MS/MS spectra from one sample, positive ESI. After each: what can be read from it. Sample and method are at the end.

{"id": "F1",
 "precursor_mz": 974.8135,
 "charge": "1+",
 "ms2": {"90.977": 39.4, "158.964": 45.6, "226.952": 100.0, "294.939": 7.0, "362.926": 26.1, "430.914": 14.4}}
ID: Probably not a sample metabolite as such: salt cluster ion, C14H10O24F6Na13+. Elutes at 823 s.

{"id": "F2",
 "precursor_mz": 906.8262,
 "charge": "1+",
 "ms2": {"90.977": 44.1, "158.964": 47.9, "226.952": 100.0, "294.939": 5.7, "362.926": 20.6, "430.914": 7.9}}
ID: Probably not a sample metabolite as such: salt cluster ion, C13H13O26Na14+. A better scan would help confirm this. Elutes at 827 s.

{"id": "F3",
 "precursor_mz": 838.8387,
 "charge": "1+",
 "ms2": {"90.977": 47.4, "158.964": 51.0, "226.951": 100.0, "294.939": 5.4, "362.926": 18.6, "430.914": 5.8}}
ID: Probably not a sample metabolite as such: salt cluster ion, C12H8O20F6Na11+. A better scan would help confirm this. Elutes at 828 s.

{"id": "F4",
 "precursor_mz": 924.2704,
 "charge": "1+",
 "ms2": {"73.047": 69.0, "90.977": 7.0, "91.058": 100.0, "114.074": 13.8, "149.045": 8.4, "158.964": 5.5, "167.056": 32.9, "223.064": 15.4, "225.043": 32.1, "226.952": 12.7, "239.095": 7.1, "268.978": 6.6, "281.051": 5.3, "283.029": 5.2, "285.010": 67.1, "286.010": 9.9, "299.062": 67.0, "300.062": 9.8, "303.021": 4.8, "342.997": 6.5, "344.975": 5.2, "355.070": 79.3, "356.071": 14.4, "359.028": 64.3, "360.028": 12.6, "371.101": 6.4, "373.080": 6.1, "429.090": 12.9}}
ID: Likely siloxane background ion. Elutes at 829 s.

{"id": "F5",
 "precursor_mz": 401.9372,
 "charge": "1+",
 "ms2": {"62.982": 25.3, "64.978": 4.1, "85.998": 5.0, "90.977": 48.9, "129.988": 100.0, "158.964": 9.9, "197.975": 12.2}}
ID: Likely inorganic or metal-containing ion. Elutes at 830 s.

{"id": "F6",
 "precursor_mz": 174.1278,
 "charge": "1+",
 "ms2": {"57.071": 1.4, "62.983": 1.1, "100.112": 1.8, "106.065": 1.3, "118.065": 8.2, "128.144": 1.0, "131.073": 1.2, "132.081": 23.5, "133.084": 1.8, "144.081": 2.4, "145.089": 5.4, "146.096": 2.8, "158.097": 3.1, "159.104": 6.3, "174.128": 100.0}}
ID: Likely 2,2,4-Trimethyl-1,2-dihydroquinoline, CC1=CC(C)(C)Nc2ccccc21 or a close isomer (C12H15N, [M+H]+). Elutes at 830 s.
Structure candidates for C12H15N [M+H]+, most likely first: 2,2,4-Trimethyl-1,2-dihydroquinoline, CC1=CC(C)(C)Nc2ccccc21, p=0.47; something else, p=0.53
Peaks: 174.128 C12H16N+ (precursor); 159.104 C11H13N+•; 158.097 C11H12N+ (loss of CH4); 146.096 C10H12N+ (loss of C2H4); 145.089 C10H11N+•; 144.081 C10H10N+ (loss of C2H6); 132.081 C9H10N+ (loss of C3H6); 118.065 C8H8N+ (loss of C4H8); 106.065 C7H8N+ (loss of C5H8); 57.071 C4H9+

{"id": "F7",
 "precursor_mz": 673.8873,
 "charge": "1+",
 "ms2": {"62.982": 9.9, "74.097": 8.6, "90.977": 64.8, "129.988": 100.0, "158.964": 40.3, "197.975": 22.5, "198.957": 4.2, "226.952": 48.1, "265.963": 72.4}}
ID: Likely inorganic or metal-containing ion. Elutes at 836 s.

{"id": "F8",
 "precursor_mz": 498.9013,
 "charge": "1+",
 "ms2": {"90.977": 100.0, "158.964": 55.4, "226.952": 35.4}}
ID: Probably not a sample metabolite as such: salt cluster ion, C7H3O10F6Na6+. Elutes at 837 s.

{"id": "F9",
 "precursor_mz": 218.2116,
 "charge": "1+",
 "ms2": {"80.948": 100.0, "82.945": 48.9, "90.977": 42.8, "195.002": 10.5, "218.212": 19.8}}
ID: Ion formula C12H28NO2+; adduct and structure open. A better scan would help confirm this. Some main peaks are unassigned, so the spectrum may be mixed. Elutes at 837 s.

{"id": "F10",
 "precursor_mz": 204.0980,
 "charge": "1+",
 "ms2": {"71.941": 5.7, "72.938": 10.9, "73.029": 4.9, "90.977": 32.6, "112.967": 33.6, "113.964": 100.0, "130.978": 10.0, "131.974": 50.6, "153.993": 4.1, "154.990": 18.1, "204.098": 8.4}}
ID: Best ion formula, uncertain: C7H14N3O4+. A better scan would help confirm this. Some main peaks are unassigned, so the spectrum may be mixed. Elutes at 837 s.

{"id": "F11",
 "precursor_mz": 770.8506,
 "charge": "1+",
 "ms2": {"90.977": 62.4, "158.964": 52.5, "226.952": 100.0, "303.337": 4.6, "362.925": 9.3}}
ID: Probably not a sample metabolite as such: salt cluster ion, C11H7O18F6Na10+. A better scan would help confirm this. Elutes at 838 s.

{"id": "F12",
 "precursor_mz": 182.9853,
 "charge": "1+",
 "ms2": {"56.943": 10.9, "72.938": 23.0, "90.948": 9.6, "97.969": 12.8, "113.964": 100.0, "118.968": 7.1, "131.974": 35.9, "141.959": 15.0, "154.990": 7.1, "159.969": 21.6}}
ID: Likely inorganic or metal-containing ion. Elutes at 839 s.

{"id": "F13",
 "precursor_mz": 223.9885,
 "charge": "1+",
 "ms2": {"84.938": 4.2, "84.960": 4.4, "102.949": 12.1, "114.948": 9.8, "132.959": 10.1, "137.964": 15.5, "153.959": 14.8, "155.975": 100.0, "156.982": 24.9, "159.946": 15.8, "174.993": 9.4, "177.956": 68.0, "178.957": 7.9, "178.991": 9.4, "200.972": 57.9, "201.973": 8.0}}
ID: Likely inorganic or metal-containing ion. Elutes at 839 s.

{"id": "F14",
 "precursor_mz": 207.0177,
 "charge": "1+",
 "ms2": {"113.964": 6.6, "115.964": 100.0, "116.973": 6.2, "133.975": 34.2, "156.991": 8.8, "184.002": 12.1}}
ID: Likely inorganic or metal-containing ion. Elutes at 839 s.

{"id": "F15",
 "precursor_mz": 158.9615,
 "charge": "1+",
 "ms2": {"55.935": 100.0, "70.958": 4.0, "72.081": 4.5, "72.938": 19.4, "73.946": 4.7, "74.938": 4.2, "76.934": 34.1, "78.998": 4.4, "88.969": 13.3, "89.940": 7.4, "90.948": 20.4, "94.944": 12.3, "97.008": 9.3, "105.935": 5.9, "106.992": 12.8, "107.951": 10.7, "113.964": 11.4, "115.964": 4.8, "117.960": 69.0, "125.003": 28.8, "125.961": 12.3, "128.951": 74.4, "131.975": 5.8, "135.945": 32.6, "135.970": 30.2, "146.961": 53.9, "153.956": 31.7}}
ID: Likely inorganic or metal-containing ion. Elutes at 839 s.

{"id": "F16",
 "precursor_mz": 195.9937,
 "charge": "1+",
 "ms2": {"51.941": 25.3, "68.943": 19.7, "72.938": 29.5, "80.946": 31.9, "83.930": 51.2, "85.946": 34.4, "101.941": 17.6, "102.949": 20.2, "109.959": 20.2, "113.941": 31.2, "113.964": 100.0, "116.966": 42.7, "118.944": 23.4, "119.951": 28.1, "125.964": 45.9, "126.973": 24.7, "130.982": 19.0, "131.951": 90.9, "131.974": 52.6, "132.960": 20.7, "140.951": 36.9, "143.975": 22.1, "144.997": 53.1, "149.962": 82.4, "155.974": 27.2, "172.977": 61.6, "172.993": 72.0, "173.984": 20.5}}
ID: Likely inorganic or metal-containing ion. Elutes at 840 s.

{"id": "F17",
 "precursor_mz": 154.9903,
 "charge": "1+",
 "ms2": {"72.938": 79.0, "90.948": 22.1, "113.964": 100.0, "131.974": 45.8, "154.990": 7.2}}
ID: Likely inorganic or metal-containing ion. Elutes at 840 s.

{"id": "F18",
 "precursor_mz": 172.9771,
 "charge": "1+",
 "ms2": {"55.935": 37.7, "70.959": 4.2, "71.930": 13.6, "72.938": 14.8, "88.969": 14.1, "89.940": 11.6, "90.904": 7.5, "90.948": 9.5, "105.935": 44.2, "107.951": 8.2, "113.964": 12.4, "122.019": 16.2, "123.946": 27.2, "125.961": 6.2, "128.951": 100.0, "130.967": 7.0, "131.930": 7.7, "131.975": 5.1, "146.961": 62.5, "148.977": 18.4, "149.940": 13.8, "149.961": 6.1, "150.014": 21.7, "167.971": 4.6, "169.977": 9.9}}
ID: Likely inorganic or metal-containing ion. Elutes at 840 s.

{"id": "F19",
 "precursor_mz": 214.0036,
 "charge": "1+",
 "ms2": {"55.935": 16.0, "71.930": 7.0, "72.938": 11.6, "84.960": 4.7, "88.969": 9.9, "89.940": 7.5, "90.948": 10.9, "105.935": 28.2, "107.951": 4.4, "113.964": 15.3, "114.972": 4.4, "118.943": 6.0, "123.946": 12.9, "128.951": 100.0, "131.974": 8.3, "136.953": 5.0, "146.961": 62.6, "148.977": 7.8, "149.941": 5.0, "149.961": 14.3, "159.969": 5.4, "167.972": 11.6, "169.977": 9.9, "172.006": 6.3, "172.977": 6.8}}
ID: Likely inorganic or metal-containing ion. Elutes at 840 s.

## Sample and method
MS platform: Q Exactive HF
Preparation in this study: Commercial natural product pool at 5 ug/mL; Q Exactive HF LC-MS/MS in DDA mode with varied acquisition parameters.
Run details: material: commercial natural products pool; dose: 5 ug/mL; method: DDA, isolation window setting 3
Data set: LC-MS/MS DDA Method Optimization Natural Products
